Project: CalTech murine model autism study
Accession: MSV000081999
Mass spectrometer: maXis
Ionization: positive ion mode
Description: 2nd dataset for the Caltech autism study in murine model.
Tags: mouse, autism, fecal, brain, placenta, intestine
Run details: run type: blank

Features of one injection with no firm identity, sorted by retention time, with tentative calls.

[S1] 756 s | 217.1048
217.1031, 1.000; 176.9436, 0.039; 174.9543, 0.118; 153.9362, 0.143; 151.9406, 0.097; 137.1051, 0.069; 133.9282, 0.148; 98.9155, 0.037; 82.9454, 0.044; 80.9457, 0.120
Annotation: Reads as inorganic or metal-containing ion. A better scan would help confirm this. (p = 0.77)

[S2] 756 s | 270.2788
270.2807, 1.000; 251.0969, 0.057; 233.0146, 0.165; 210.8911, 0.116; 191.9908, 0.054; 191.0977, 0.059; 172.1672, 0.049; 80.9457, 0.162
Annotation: Ion formula probably C17H36NO+. A better scan would help confirm this.

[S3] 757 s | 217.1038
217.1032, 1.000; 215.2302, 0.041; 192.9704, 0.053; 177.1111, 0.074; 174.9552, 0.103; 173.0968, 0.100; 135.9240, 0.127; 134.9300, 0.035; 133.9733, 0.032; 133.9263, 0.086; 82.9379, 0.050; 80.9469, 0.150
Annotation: Reads as inorganic or metal-containing ion. A better scan would help confirm this. (p = 0.77)

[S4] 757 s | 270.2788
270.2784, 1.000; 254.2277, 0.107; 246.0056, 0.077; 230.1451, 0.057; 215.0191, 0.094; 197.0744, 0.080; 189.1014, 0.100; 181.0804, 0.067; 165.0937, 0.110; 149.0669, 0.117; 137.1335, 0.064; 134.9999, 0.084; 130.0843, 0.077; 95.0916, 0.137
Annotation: Ion formula probably C17H36NO+. A better scan would help confirm this.

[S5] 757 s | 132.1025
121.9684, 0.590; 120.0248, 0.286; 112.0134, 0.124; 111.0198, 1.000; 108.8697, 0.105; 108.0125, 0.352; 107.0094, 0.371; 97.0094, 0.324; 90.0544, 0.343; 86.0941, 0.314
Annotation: Ion formula probably C6H14NO2+. Some main peaks are unassigned, so the spectrum may be mixed.

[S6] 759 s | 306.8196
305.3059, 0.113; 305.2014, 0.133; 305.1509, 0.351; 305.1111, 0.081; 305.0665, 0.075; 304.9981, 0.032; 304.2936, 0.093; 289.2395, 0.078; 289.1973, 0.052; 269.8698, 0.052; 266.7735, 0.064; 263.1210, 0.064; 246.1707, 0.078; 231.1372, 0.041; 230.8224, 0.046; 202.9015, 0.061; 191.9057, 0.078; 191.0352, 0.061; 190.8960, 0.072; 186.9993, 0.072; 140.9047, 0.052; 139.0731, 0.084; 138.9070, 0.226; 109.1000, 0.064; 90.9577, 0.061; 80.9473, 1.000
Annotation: Reads as inorganic or metal-containing ion. A better scan would help confirm this. (p = 0.78)

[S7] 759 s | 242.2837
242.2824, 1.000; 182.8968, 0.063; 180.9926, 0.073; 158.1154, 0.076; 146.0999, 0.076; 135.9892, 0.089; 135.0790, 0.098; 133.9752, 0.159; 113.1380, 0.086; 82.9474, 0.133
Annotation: Ion formula probably C16H36N+.

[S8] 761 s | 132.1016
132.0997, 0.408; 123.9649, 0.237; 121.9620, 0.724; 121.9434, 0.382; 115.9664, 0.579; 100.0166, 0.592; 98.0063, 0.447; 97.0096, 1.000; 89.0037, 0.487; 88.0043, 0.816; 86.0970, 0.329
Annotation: C6H14NO2+; most likely C6H13NO2 as [M+H]+. No structure assigned. Some main peaks are unassigned, so the spectrum may be mixed.

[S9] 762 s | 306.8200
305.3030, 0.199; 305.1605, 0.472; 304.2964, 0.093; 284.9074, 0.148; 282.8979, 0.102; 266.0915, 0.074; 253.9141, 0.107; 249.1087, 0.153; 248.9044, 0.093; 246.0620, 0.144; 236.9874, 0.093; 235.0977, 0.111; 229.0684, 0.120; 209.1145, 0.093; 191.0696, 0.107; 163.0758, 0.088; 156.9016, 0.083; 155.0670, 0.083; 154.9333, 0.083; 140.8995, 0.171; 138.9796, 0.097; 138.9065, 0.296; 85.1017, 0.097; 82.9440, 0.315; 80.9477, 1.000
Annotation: Reads as inorganic or metal-containing ion. A better scan would help confirm this. (p = 0.78)

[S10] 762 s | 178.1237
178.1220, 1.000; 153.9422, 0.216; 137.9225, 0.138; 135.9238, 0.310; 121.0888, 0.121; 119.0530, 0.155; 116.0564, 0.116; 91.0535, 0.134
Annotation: The ion is C11H16NO+. A better scan would help confirm this.

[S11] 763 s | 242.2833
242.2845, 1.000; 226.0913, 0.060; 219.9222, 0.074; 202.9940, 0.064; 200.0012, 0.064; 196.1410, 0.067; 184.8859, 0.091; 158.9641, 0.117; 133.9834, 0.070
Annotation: Ion formula probably C16H36N+.

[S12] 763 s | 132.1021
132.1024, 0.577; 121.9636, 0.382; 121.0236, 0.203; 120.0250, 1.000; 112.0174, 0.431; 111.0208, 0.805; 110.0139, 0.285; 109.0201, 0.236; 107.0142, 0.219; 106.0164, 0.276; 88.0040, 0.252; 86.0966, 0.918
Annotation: The ion is C6H14NO2+. Some main peaks are unassigned, so the spectrum may be mixed.

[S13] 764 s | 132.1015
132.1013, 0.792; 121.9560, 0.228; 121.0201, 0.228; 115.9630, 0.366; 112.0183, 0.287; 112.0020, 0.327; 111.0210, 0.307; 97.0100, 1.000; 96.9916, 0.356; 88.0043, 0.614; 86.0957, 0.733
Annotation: The ion is C6H14NO2+. Some main peaks are unassigned, so the spectrum may be mixed.

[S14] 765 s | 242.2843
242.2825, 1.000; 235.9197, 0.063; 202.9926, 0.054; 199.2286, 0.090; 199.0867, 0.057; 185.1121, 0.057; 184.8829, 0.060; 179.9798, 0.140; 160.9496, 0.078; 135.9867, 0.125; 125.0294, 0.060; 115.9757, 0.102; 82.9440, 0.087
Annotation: Ion formula probably C16H36N+.

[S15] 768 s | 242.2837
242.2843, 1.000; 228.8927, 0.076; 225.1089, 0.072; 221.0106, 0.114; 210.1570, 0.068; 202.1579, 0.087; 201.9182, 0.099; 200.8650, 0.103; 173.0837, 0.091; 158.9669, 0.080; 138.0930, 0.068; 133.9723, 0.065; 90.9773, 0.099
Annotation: Ion formula probably C16H36N+.

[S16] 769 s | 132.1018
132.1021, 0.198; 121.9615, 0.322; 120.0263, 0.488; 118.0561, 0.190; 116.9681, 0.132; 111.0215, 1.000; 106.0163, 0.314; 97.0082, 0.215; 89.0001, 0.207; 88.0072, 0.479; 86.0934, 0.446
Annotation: The ion is C6H14NO2+. Some main peaks are unassigned, so the spectrum may be mixed.

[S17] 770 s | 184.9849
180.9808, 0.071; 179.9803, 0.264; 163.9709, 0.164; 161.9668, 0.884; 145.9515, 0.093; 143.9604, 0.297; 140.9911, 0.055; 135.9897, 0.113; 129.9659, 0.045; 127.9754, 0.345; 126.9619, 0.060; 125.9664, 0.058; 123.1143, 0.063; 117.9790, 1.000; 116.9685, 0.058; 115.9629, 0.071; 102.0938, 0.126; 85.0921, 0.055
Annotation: Reads as inorganic or metal-containing ion. (p = 0.80)

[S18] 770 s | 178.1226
178.1213, 1.000 precursor; 161.1012, 0.115; 154.9346, 0.098; 153.9319, 0.073; 137.9164, 0.059; 137.0964, 0.105 C9H13O+ (loss of C2H3N); 135.9227, 0.115; 119.0479, 0.355 C8H7O+ (loss of C3H9N)
Annotation: Ion formula probably C11H16NO+. (p = 0.82)

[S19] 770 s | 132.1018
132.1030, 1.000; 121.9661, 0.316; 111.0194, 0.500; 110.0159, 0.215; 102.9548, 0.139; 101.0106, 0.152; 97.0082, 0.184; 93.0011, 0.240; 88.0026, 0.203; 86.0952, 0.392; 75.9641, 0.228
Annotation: C6H14NO2+; most likely C6H13NO2 as [M+H]+. No structure assigned. Some main peaks are unassigned, so the spectrum may be mixed.
